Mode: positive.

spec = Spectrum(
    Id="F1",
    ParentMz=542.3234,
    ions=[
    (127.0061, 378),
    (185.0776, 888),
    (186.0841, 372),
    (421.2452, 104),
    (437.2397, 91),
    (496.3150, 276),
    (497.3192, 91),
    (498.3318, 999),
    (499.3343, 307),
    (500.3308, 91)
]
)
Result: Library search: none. No confident formula. Mass differences fit CO2 to 498.3318, CH2O2 to 496.3150. Elutes at 3.3 min.

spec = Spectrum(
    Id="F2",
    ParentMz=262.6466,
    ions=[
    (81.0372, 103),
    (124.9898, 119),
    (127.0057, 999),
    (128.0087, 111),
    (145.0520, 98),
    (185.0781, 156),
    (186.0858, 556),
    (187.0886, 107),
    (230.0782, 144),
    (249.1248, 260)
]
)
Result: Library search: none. No confident formula. Elutes at 3.4 min.

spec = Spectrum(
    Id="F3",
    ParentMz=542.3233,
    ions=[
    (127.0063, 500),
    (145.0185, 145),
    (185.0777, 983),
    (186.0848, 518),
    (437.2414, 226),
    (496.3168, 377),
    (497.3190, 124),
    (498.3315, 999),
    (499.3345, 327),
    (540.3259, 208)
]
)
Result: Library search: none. No confident formula. Mass differences fit CO2 to 498.3315, CH2O2 to 496.3168. Elutes at 3.4 min.

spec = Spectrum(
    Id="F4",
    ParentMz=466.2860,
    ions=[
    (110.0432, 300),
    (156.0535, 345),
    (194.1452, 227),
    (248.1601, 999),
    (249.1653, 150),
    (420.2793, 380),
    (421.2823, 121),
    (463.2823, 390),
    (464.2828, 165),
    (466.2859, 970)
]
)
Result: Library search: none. No confident formula. Mass differences fit CH2O2 to 420.2793. Elutes at 3.4 min.

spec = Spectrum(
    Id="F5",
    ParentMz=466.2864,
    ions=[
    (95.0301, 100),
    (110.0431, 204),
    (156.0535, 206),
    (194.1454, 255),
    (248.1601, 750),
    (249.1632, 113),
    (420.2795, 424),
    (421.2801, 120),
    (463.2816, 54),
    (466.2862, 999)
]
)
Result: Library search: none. No confident formula. Mass differences fit CH2O2 to 420.2795. Elutes at 3.4 min.

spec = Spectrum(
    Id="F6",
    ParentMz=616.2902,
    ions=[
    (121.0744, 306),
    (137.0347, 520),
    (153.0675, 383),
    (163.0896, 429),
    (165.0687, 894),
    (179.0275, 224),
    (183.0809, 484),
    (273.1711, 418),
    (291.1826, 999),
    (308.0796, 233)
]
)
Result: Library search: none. No confident formula. Elutes at 3.5 min.

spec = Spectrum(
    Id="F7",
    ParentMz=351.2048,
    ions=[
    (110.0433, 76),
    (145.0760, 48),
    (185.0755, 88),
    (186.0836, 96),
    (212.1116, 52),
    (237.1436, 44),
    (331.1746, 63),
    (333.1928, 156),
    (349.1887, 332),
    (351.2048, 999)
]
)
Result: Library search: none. Formula candidates: C20H28N2NaO2+, score 0.15. Mass differences fit H2O to 333.1928. Fragments with one fitting formula: 145.0760 C9H9N2+. Elutes at 3.5 min.

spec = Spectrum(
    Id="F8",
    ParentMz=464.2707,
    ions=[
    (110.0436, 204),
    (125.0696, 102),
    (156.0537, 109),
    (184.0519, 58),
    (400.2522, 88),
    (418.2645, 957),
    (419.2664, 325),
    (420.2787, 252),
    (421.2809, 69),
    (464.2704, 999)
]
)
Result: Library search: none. No confident formula. Mass differences fit CO2 to 420.2787, CH2O2 to 418.2645. Elutes at 3.5 min.

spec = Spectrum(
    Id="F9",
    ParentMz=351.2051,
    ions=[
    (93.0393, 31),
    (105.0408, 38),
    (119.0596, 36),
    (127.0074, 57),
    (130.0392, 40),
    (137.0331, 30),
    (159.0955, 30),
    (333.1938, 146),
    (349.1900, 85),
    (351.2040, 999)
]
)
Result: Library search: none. No confident formula. Mass differences fit H2O to 333.1938. Fragments with one fitting formula: 130.0392 C7H4N3+, 119.0596 C7H7N2+. Elutes at 3.5 min.

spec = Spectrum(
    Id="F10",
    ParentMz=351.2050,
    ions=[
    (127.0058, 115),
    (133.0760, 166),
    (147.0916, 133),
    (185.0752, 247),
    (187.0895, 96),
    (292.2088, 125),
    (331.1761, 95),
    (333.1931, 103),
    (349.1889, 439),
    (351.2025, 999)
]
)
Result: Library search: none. No confident formula. Mass differences fit H2O to 333.1931. Fragments with one fitting formula: 147.0916 C9H11N2+, 133.0760 C8H9N2+. Elutes at 3.6 min.

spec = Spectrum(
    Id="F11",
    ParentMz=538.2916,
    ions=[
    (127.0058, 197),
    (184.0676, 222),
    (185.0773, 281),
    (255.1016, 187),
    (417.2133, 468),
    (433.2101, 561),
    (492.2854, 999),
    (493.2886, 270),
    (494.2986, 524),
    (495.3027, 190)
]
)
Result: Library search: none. No confident formula. Mass differences fit CO2 to 494.2986, CH2O2 to 492.2854. Elutes at 3.6 min.

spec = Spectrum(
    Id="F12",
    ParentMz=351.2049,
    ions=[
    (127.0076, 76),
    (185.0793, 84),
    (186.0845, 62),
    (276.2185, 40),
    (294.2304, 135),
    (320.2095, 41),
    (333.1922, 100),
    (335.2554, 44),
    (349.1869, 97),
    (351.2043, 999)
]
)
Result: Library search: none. No confident formula. Mass differences fit H2O to 333.1922. Elutes at 3.6 min.

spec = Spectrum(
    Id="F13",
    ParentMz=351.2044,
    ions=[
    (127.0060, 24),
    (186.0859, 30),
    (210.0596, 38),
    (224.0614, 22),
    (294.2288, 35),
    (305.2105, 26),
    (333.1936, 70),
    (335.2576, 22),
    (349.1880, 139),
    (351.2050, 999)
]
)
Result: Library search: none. No confident formula. Mass differences fit H2O to 333.1936. Elutes at 3.7 min.

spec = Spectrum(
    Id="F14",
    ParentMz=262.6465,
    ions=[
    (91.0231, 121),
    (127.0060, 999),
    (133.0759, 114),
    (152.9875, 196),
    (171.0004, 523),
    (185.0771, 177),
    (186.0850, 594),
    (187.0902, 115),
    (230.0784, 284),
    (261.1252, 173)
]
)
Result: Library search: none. No confident formula. Elutes at 3.7 min.

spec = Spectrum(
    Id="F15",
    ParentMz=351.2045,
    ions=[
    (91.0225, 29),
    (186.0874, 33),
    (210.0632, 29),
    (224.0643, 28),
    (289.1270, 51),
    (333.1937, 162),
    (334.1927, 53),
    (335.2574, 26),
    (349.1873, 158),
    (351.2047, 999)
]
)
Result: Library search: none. No confident formula. Mass differences fit H2O to 333.1937. Elutes at 3.7 min.

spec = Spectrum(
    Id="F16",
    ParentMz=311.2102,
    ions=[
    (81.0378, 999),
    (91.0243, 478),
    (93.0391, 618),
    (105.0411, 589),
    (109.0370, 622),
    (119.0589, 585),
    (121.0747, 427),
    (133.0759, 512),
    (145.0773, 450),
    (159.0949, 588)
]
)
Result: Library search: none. No confident formula. Fragments with one fitting formula: 133.0759 C8H9N2+. Elutes at 3.7 min.

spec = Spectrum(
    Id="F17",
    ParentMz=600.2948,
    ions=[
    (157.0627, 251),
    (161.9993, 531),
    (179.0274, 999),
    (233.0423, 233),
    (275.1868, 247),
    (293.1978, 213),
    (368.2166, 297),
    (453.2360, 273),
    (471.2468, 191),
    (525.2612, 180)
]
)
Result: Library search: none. No confident formula. Mass differences fit C2H5NO2 to 525.2612. Elutes at 3.8 min.

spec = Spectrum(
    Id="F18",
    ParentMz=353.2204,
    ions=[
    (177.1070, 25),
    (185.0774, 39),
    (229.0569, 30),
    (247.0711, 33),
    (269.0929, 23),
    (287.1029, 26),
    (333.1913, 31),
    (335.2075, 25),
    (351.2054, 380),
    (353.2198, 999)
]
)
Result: Ion formula probably C20H30N2NaO2+. A better scan would help confirm this. Elutes at 3.8 min.

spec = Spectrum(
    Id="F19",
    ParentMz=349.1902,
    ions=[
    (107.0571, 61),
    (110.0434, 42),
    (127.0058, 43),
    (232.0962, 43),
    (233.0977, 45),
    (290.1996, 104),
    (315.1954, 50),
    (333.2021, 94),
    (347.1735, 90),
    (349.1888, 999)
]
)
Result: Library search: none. No confident formula. Elutes at 3.9 min.

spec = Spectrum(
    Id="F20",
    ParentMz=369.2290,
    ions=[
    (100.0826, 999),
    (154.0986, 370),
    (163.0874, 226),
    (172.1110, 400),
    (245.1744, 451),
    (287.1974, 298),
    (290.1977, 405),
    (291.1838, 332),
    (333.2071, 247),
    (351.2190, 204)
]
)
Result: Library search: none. No confident formula. Mass differences fit H2O to 351.2190, 2 H2O to 333.2071. Elutes at 3.9 min.

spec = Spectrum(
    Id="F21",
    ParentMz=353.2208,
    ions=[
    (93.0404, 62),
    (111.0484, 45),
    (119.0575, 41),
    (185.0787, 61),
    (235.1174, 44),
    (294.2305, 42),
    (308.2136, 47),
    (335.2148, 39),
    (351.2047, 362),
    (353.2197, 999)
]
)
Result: Ion formula probably C20H30N2NaO2+. A better scan would help confirm this. Elutes at 4.0 min.

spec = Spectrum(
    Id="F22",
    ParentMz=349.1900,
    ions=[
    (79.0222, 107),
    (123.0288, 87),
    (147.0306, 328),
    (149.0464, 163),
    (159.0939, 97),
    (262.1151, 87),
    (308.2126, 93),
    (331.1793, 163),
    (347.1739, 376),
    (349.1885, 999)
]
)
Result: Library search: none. No confident formula. Mass differences fit H2O to 331.1793. Elutes at 4.0 min.

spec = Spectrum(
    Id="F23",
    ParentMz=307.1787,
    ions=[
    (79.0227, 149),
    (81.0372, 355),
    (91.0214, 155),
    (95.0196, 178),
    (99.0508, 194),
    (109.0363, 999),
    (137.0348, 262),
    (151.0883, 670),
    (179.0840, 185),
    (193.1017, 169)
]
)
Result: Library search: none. No confident formula. Elutes at 4.0 min.

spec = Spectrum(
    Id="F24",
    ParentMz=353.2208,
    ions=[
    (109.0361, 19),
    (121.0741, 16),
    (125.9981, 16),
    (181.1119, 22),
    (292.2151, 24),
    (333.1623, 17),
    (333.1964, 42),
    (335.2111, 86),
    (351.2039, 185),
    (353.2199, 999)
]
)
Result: Ion formula probably C20H30N2NaO2+. A better scan would help confirm this. Elutes at 4.0 min.

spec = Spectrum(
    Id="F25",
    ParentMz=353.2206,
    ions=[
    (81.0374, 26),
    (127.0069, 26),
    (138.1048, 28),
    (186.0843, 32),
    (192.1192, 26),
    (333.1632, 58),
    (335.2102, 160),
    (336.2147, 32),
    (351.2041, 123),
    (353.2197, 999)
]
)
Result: Ion formula probably C20H30N2NaO2+. A better scan would help confirm this. Elutes at 4.1 min.

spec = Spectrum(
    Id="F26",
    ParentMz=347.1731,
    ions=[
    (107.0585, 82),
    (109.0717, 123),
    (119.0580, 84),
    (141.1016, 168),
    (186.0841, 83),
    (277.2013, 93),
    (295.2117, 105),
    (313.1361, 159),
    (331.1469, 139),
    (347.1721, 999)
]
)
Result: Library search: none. No confident formula. Elutes at 4.1 min.

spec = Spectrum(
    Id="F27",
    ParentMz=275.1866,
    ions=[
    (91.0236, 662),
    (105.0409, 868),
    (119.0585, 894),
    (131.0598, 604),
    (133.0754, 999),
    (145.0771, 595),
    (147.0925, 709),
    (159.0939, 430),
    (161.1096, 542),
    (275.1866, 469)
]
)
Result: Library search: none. No confident formula. Fragments with one fitting formula: 133.0754 C8H9N2+, 131.0598 C8H7N2+. Elutes at 4.1 min.

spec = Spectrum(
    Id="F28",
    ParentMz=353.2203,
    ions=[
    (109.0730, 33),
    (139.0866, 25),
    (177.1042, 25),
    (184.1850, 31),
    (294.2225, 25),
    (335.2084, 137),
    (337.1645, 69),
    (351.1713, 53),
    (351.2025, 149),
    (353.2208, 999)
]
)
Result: Ion formula probably C20H30N2NaO2+. A better scan would help confirm this. Elutes at 4.1 min.

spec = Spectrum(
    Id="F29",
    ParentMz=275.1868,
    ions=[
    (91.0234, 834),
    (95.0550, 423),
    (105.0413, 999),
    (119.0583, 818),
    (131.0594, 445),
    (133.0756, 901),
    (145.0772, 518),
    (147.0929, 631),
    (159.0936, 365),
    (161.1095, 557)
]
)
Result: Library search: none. No confident formula. Fragments with one fitting formula: 133.0756 C8H9N2+. Elutes at 4.1 min.

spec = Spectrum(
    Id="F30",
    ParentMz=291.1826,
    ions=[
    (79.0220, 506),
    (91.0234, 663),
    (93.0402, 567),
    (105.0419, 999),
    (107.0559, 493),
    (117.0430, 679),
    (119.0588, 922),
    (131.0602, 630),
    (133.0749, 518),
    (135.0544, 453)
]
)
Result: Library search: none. No confident formula. Fragments with one fitting formula: 131.0602 C8H7N2+. Elutes at 4.1 min.

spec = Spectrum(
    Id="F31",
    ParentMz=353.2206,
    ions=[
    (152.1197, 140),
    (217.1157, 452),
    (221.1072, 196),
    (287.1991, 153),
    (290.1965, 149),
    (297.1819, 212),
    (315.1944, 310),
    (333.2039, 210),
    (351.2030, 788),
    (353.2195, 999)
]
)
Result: Ion formula probably C20H30N2NaO2+. A better scan would help confirm this. Elutes at 4.1 min.

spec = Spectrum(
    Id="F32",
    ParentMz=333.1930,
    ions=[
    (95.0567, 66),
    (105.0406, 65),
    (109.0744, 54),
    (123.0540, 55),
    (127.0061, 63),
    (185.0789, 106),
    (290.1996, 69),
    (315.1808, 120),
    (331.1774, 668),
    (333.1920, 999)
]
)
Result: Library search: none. Formula candidates: C17H25N4O3+, score 0.38. Mass differences fit H2O to 315.1808. Elutes at 4.2 min.

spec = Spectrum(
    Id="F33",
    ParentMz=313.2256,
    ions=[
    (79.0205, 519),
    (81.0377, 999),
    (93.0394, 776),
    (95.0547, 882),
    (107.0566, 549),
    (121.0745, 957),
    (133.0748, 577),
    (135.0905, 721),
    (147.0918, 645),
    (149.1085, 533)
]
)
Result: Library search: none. No confident formula. Fragments with one fitting formula: 147.0918 C9H11N2+. Elutes at 4.2 min.

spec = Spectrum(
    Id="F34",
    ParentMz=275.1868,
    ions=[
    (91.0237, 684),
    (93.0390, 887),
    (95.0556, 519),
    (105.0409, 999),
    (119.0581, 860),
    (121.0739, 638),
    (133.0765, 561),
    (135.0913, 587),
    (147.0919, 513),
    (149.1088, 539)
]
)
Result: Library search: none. No confident formula. Fragments with one fitting formula: 147.0919 C9H11N2+, 135.0913 C8H11N2+, 133.0765 C8H9N2+. Elutes at 4.3 min.

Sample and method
Organism or sample type: Arrhenia epichysium
Mass spectrometer: impact HD
Sample: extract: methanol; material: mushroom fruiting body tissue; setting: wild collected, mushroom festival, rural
Study: Mount Pisgah Mushrooms 2019 Samples
